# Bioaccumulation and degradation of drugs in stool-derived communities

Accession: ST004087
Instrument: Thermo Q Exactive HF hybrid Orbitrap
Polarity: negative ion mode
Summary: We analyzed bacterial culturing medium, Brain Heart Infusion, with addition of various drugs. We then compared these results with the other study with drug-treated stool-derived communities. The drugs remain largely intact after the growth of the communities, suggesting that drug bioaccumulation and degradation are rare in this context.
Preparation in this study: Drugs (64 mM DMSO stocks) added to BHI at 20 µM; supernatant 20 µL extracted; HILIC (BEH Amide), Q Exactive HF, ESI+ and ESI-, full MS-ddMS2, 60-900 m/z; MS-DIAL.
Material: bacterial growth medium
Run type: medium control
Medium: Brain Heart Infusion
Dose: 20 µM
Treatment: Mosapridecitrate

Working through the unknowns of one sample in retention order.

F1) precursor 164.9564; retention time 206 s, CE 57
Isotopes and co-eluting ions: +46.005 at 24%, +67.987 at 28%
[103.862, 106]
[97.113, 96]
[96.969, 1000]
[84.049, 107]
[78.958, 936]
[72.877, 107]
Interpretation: Likely inorganic or metal-containing ion.

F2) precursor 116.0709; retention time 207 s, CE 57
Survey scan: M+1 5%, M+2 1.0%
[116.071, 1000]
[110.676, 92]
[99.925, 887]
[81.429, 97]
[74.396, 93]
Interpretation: Tentative composition C5H10NO2-. A better scan would help confirm this.

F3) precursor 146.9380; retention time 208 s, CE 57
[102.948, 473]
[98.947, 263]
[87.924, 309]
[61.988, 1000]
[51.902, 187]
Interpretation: Likely inorganic or metal-containing ion. The spectrum may be mixed.

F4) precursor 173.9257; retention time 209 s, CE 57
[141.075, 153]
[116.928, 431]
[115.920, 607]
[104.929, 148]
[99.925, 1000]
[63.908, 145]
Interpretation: Likely metal adduct ion.

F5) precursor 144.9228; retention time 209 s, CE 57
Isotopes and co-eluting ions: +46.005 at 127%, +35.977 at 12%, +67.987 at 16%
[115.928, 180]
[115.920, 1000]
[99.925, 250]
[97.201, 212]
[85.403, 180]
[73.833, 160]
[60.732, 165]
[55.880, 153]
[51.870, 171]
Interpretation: Probably not a sample metabolite as such: iron adduct ion, FeC2HO4-. A better scan would help confirm this.

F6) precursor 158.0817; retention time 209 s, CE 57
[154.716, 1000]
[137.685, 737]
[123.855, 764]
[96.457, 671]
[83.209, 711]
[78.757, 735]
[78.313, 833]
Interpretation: Tentative composition C7H12NO3-. A better scan would help confirm this. Some main peaks are unassigned, so the spectrum may be mixed.

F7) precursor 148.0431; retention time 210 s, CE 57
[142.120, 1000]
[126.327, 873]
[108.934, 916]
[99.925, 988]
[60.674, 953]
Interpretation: Tentative composition C5H10NO2S-. Some main peaks are unassigned, so the spectrum may be mixed.

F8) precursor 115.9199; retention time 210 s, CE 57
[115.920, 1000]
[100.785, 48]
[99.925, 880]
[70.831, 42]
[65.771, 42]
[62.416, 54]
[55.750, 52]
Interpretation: Likely inorganic or metal-containing ion. A better scan would help confirm this. The spectrum may be mixed.

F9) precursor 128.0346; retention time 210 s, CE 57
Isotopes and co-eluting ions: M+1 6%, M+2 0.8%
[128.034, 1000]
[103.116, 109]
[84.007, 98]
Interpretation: Ion formula C5H6NO3-; adduct and structure open. A better scan would help confirm this.

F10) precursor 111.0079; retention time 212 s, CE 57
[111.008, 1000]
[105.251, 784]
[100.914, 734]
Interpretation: Tentative composition C5H3O3-. A better scan would help confirm this. Some main peaks are unassigned, so the spectrum may be mixed.

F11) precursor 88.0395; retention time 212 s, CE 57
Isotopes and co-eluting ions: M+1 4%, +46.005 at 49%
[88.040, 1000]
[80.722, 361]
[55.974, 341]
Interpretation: Tentative composition C3H6NO2-. Possibly formed in the source.

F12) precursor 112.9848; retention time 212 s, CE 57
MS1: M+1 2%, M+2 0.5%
[68.995, 1000] CF3- loss of CO2
Interpretation: Tentatively Trifluoroacetic acid, O=C(O)C(F)(F)F (C2HF3O2, [M-H]-). A better scan would help confirm this.
Candidates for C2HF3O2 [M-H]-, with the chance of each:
- Trifluoroacetic acid, O=C(O)C(F)(F)F, p=0.55
- other, p=0.45

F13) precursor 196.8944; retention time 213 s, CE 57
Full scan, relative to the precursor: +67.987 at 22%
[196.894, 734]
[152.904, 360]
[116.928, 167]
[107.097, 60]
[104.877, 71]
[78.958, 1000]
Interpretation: Neutral losses: CO2 to 152.904.

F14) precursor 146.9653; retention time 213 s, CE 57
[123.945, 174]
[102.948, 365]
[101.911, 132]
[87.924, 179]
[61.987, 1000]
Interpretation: Likely inorganic or metal-containing ion. A better scan would help confirm this. The spectrum may be mixed.

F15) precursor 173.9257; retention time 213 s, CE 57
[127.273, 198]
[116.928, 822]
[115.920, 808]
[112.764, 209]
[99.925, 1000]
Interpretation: Likely metal adduct ion.

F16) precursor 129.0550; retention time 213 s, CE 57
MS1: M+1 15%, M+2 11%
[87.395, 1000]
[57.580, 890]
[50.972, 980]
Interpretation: Tentative composition C6H9O3-. A better scan would help confirm this. Some main peaks are unassigned, so the spectrum may be mixed.

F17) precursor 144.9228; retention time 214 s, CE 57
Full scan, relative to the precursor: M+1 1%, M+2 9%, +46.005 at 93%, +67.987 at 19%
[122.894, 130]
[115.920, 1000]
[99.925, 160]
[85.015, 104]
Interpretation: Probably not a sample metabolite as such: iron adduct ion, FeC2HO4-. A better scan would help confirm this.

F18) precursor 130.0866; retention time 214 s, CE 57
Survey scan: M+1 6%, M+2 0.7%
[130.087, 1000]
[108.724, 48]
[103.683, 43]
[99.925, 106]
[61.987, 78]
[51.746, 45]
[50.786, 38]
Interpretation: Ion formula C6H12NO2-; adduct and structure open. A better scan would help confirm this.

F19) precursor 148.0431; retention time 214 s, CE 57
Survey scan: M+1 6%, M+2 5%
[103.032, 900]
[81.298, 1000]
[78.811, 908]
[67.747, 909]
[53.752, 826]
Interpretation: Tentative composition C5H8NO4-. What was isolated is the M+2 isotope of that ion.

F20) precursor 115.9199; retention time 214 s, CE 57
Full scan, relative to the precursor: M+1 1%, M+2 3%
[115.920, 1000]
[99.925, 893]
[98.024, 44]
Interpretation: Likely inorganic or metal-containing ion. A better scan would help confirm this.

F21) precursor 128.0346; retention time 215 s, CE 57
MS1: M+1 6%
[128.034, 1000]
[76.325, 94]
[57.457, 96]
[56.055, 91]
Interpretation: Ion formula C5H6NO3-; adduct and structure open. A better scan would help confirm this.

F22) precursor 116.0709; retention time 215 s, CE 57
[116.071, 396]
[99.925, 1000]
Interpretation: Tentative composition C5H10NO2-. The spectrum may be mixed.

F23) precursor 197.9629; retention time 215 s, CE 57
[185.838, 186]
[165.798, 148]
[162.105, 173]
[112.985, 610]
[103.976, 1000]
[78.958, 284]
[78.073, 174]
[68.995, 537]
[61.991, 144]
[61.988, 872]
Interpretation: Probably not a sample metabolite as such: salt cluster ion, C2NO5F3Na-.

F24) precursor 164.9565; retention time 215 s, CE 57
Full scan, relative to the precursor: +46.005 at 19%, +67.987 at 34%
[148.049, 108]
[96.969, 991] CH2ClO3- loss of CHNaO2
[78.958, 1000] CClO2- loss of CH3NaO3
[75.817, 97]
[70.534, 92]
[65.504, 85]
[60.271, 78]
[59.633, 92]
Interpretation: Tentative composition C2H3ClNaO5-. This ion alone may not settle the call.

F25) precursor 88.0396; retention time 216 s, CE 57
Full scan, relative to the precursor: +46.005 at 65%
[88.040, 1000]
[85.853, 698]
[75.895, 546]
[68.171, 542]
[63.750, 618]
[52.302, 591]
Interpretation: Tentative composition C3H6NO2-. Possibly formed in the source. Some main peaks are unassigned, so the spectrum may be mixed.
